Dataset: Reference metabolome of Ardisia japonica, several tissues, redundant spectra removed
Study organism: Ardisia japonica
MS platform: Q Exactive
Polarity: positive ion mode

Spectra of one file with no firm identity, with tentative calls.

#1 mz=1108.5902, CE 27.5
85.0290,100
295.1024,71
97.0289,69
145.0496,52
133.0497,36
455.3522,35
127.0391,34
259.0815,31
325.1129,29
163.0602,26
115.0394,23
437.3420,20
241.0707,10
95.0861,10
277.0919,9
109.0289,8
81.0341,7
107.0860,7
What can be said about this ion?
Tentatively CC1(C)CCC2(C(=O)OC3OC(COC4OC(CO)C(O)C(O)C4O)C(O)C(O)C3O)CCC3(C)C(=CCC4C5(C)CCC(OC6OC(CO)C(O)C(OC7OCC(O)C(O)C7O)C6O)C(C)(CO)C5CCC43C)C2C1 or a related isomer (C53H86O23, [M+NH4]+). Likely class: Prenol lipids. Confidence 0.51.
Peak assignments: 455.3522 C30H47O3+ | 437.3420 C30H45O2+ | 325.1129 C12H21O10+ | 295.1024 C11H19O9+ | 277.0919 C11H17O8+ | 259.0815 C11H15O7+ | 241.0707 C11H13O6+ | 163.0602 C6H11O5+ | 145.0496 C6H9O4+ | 133.0497 C5H9O4+ | 127.0391 C6H7O3+ | 115.0394 C5H7O3+ | 109.0289 C6H5O2+ | 107.0860 C8H11+ | 97.0289 C5H5O2+ | 95.0861 C7H11+ | 85.0290 C4H5O2+ | 81.0341 C5H5O+

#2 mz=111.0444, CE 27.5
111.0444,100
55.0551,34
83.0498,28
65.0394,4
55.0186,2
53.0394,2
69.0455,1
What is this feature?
Ion formula probably C6H7O2+. The call may need more than this one scan. Confidence 0.57.
Peak assignments: 111.0444 precursor | 83.0498 C5H7O+ | 65.0394 C5H5+ | 55.0551 C4H7+ | 55.0186 C3H3O+ | 53.0394 C4H5+

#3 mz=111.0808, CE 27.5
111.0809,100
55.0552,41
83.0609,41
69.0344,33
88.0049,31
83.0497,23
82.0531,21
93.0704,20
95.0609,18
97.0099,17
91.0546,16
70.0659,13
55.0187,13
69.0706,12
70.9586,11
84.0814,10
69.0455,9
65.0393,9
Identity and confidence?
Mass differences fit H2O to 93.0704, C2H4 to 83.0497, C3H6 to 69.0344, C4H8 to 55.0187. Fragments with one fitting formula: 95.0609 C5H7N2+, 93.0704 C7H9+, 83.0609 C4H7N2+, 83.0497 C5H7O+. No formula scored well. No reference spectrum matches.

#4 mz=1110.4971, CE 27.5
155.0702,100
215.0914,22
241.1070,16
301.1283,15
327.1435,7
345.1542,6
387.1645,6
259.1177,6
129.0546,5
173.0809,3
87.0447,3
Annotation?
Fragments with one fitting formula: 155.0702 C8H11O3+, 129.0546 C6H9O3+. No formula scored well. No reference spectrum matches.

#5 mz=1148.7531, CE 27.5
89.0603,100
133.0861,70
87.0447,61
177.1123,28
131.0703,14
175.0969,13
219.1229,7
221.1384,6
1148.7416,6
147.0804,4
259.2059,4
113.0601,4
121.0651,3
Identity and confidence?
Fragments with one fitting formula: 133.0861 C6H13O3+, 131.0703 C6H11O3+. No formula scored well. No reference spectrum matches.

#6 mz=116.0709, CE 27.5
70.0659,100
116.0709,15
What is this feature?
Proline, O=C(O)C1CCCN1; C5H9NO2, [M+H]+. No standard was run. Likely class: Carboxylic acids and derivatives. Confidence 0.92.
Peak assignments: 116.0709 precursor | 70.0659 C4H8N+ pyrrolinium (proline/pyrrolidine immonium)
Ranked candidates for C5H9NO2 [M+H]+: Proline, O=C(O)C1CCCN1, p=0.92 | something else, p=0.08

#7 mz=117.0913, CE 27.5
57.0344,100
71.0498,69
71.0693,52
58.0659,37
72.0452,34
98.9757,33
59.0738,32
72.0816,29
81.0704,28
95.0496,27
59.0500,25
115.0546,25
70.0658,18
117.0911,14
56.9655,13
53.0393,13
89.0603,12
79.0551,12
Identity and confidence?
Mass differences fit C2H4 to 89.0603, 2 H2O to 81.0704, C2H6O to 71.0498. No formula scored well. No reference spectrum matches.

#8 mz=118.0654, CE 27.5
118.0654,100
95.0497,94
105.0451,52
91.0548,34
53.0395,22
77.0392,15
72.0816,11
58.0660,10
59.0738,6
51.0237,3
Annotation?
The ion is C8H8N+.

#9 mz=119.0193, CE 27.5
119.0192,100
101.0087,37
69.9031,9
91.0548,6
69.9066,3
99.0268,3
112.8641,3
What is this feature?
Mass differences fit H2O to 101.0087. No formula scored well. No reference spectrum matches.

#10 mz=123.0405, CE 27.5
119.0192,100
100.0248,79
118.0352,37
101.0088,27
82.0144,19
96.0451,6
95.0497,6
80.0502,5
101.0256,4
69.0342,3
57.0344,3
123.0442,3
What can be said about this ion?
Reads as magnesium adduct ion (MgC4H7N2O+). Confidence 0.82.

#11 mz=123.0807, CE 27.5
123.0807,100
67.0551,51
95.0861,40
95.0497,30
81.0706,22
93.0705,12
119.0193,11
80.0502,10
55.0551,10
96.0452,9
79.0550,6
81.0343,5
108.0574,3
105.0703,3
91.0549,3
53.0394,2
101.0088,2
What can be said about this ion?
Ion C8H11O+, likely [M+H]+ of C8H10O; structure open. Confidence 0.73.
Peak assignments: 123.0807 precursor | 105.0703 C8H9+ | 95.0861 C7H11+ | 95.0497 C6H7O+ | 93.0705 C7H9+ | 91.0549 C7H7+ | 81.0706 C6H9+ | 81.0343 C5H5O+ | 79.0550 C6H7+ | 67.0551 C5H7+ | 55.0551 C4H7+ | 53.0394 C4H5+

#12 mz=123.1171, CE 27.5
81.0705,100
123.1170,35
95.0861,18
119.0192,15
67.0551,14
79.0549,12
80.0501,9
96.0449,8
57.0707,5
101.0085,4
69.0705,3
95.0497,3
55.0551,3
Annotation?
Ion formula probably C9H15+. The call may need more than this one scan. Confidence 0.70.
Peak assignments: 123.1170 precursor | 95.0861 C7H11+ | 81.0705 C6H9+ | 79.0549 C6H7+ | 67.0551 C5H7+ | 57.0707 C4H9+

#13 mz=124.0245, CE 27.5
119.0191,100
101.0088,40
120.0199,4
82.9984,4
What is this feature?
Reads as magnesium adduct ion (MgC4H6NO2+). Confidence 0.91.

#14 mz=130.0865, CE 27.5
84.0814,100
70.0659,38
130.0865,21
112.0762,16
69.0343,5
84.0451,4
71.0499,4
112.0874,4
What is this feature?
Tentatively Pipecolic acid, O=C(O)C1CCCCN1 (C6H11NO2, [M+H]+). Likely class: Carboxylic acids and derivatives. Confidence 0.60.
Peak assignments: 130.0865 precursor | 112.0762 C6H10NO+ | 84.0814 C5H10N+ | 84.0451 C4H6NO+ | 71.0499 C4H7O+ | 70.0659 C4H8N+ | 69.0343 C4H5O+
Ranked candidates for C6H11NO2 [M+H]+: Pipecolic acid, O=C(O)C1CCCCN1, p=0.60 | something else, p=0.40

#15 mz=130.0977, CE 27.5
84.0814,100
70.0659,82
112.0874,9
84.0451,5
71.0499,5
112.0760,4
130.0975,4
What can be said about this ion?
The ion is C5H12N3O+.
